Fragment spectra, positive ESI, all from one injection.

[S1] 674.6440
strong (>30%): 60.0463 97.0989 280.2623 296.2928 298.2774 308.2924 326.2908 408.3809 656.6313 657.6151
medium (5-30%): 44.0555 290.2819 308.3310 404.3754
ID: Ion formula probably C44H84NO3+. Retention 7.4 min.

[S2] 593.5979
strong (>30%): 310.3094 [C20H40NO+] 327.3362 [C20H43N2O+]
medium (5-30%): 309.3238 [C20H41N2+] 311.3225 355.3665 [C22H47N2O+] 593.6012 [precursor]
weak (<5%): 44.0479 57.0665 79.0323 135.8261 327.0267 327.9146 337.3513 477.1325
ID: Ion formula probably C38H77N2O2+. This spectrum alone may not be enough to confirm it. Confidence 0.80. Retention 7.4 min.
Candidates for C38H76N2O2 [M+H]+, with the chance of each: CCCCCCCCCCCCCCCCCC(=O)NCCNC(=O)CCCCCCCCCCCCCCCCC, p=47%; something else, p=53%

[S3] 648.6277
strong (>30%): 60.0444 [C2H6NO+] 280.2651
medium (5-30%): 42.0348 60.0796 [C3H10N+] 81.0698 [C6H9+] 95.0796 147.1176 154.1239 262.2514 [C18H32N+] 263.2354 [C18H31O+] 298.2712 410.3944 630.6179 648.6203 [precursor]
ID: Likely formula C42H81NO3 ([M+H]+, ion C42H82NO3+). Likely class: Sphingolipids. Confidence 0.75. Retention 7.4 min.

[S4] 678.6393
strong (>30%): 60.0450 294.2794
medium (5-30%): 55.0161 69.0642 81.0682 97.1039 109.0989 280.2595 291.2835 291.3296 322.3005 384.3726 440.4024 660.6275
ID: Ion formula probably C43H84NO4+. Retention 7.4 min.

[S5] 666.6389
strong (>30%): 60.0436 [C2H6NO+] 264.2666 [C18H34N+] 300.2900 648.6240 [C42H82NO3+ (H2O lost)]
medium (5-30%): 57.0747 93.0650 149.1288 186.0330 282.2757 318.2979 [C18H40NO3+] 336.9524 630.6144 [C42H80NO2+ (2 H2O lost)] 649.6512 666.6324 [precursor]
ID: Likely formula C42H83NO4 ([M+H]+, ion C42H84NO4+). Likely class: Sphingolipids. Confidence 0.93. Retention 7.4 min.

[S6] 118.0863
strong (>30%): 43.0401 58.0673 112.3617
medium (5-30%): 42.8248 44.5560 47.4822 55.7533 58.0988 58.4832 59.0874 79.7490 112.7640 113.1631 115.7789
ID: Composition C5H12NO2+; not identified further. Much of the strong signal is not assigned to this ion. Retention 7.6 min.

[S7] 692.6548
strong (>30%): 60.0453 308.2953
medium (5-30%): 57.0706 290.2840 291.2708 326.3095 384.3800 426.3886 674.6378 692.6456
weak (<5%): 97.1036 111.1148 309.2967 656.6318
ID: Composition C44H86NO4+; not identified further. Retention 7.7 min.

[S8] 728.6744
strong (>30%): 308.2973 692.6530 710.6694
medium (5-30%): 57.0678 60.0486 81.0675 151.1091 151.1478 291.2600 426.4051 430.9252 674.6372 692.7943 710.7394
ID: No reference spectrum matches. Formula: undetermined. Mass differences fit 3 H2O to 674.6372. Retention 7.7 min.

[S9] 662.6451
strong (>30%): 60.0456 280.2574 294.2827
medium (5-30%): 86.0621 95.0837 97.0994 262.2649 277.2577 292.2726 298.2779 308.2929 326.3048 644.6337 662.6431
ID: Ion formula probably C43H84NO3+. Retention 7.7 min.

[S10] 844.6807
strong (>30%): 184.0740 [C12H10NO+] 844.6740 [precursor]
medium (5-30%): 45.0413 60.0600 86.0949 104.1056 [C5H14NO+] 218.1834
weak (<5%): 59.0664 98.9821 435.6801 491.7387 494.3265 767.5225 791.5485
ID: Ion formula probably C48H95NO8P+. Likely class: Glycerophospholipids. Confidence 0.65. Retention 7.7 min.

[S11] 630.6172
strong (>30%): 264.2678 [C18H34N+]
medium (5-30%): 247.2365 252.2622 282.2797 606.4239 612.5991 630.6167 [precursor]
weak (<5%): 56.0501 [C3H6N+] 95.0747 135.1083 266.1837 292.2898 600.5937 600.6357
ID: Ion formula probably C42H80NO2+. This spectrum alone may not be enough to confirm it. Confidence 0.61. Retention 7.8 min.

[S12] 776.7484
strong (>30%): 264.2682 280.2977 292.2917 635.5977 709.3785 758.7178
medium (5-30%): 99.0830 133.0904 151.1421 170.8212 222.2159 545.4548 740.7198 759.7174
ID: Ion formula probably C50H98NO4+. Retention 7.8 min.

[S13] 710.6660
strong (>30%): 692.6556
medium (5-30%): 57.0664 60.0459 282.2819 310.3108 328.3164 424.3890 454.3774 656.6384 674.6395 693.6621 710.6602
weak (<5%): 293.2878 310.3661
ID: Ion formula probably C44H88NO5+. Retention 7.8 min.

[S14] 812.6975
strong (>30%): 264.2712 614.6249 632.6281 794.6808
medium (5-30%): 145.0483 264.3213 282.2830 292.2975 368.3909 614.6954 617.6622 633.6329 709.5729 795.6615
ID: Likely formula C48H93NO8 ([M+H]+, ion C48H94NO8+). Retention 7.8 min.

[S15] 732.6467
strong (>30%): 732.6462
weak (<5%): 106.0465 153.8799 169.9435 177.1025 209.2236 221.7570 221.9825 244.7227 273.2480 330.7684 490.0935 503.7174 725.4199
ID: Ion formula probably C44H87NNaO5+. This ion alone may not settle the call. Retention 7.8 min.

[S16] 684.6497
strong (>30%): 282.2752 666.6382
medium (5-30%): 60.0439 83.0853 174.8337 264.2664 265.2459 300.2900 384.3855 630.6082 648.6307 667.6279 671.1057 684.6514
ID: Ion formula probably C42H86NO5+. This spectrum alone may not be enough to confirm it. Retention 7.8 min.

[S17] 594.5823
strong (>30%): 310.3080 [C20H40NO+] 328.3166
medium (5-30%): 62.0577 167.1021 220.9093 282.2765 309.3264 311.3454 328.3857 338.3383 356.3633 366.3612 530.3470 532.4924
ID: Tentatively the lipid Cer 38:1;O2 (C38H75NO3, [M+H]+). Confidence 0.58. Retention 7.9 min.

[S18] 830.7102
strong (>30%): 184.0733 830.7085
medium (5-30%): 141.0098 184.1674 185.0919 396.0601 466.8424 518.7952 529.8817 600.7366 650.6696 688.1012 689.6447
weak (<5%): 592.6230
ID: Ion formula probably C47H97N3O6P+. Retention 7.9 min.

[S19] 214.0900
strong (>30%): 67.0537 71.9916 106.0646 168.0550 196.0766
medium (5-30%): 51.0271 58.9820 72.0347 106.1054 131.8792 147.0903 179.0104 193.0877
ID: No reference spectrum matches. Formula: undetermined. Retention 8.0 min.

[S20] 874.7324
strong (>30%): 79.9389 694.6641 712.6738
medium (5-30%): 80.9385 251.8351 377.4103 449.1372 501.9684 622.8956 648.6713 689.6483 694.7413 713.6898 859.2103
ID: Ion formula probably C50H100NO10+. Retention 8.0 min.

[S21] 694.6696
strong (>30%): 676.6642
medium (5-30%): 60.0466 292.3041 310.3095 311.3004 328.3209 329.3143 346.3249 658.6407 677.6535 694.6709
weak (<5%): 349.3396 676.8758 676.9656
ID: Ion formula probably C44H88NO4+. Retention 8.0 min.

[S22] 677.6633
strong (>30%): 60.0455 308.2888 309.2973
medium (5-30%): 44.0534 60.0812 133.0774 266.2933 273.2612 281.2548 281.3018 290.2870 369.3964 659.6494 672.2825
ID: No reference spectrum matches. Formula: undetermined. Mass differences fit H2O to 659.6494. Retention 8.1 min.

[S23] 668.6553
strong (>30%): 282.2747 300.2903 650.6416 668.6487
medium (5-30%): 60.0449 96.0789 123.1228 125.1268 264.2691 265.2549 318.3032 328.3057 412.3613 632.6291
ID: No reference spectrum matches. Formula: undetermined. Mass differences fit H2O to 650.6416, 2 H2O to 632.6291. Retention 8.1 min.

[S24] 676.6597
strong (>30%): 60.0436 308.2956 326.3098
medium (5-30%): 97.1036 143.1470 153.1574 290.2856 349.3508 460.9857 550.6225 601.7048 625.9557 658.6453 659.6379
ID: Ion formula probably C44H86NO3+. Retention 8.2 min.

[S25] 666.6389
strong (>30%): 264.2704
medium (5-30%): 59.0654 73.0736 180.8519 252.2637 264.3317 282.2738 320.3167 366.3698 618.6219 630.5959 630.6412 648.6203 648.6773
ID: Composition C42H84NO4+; not identified further. Retention 8.2 min.

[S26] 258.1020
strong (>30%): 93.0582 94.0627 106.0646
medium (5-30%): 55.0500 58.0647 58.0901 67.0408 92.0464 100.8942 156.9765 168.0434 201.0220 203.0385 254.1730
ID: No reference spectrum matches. Formula: undetermined. Retention 8.3 min.

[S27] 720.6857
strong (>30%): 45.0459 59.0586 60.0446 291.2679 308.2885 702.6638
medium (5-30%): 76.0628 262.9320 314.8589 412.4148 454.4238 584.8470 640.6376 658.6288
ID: Ion formula probably C46H90NO4+. Much of the strong signal is not assigned to this ion. Retention 8.4 min.

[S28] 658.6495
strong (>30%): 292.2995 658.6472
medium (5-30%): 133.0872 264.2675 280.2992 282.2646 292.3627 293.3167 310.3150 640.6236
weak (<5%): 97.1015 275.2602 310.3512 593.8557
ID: Ion formula probably C44H84NO2+. Retention 8.4 min.

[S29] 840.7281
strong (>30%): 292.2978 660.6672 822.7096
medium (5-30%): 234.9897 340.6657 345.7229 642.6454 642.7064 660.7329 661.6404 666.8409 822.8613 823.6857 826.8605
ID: Likely formula C50H97NO8 ([M+H]+, ion C50H98NO8+). Retention 8.4 min.

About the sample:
Preparation in this study: Tissue extracted with acetonitrile:isopropanol:water (3:3:2), dried and resuspended in 50% acetonitrile; Q-TOF LC-MS/MS, positive mode.
Method: Q-TOF LC-MS/MS positive mode
Run type: pooled QC
Data set: Metabolomics Workbench ST000330 - GNPS - Effects of Zinc on GI tract metabolites (Part 1: Esophagus)
Tags: Metabolomics Workbench, ST000330, Metabolomics
